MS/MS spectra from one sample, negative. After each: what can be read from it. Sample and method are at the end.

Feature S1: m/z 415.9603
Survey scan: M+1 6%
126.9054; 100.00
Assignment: Likely inorganic or metal-containing ion. Confidence 0.65. RT 52.9 min. CE 37.

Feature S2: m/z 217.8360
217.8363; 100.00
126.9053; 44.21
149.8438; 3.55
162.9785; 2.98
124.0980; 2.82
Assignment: Likely inorganic or metal-containing ion. Confidence 0.65. RT 53.0 min. CE 37.

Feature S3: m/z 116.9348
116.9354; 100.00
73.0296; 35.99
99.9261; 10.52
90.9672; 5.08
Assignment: Ion formula probably C3H2Br-. RT 52.9 min. CE 37.

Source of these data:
Organism or sample type: Mus musculus
Instrument: Thermo Q Exactive Plus Orbitrap
Study design: Primary hepatocytes from GLS2 knockout and wild-type mice were compared after a glutamine-free period and 60 min of glutamine resupply. The aim was to find metabolite features altered by GLS2 loss and to test a retention time prediction model for identifying them.
Treatment: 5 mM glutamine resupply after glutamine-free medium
Material: primary hepatocytes
Genotype: GLS2 knockout
Time: 60 min after glutamine
Sample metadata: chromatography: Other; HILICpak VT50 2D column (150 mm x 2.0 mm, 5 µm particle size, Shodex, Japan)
Dataset: GLS2KO vs WT mouse hepatocytes
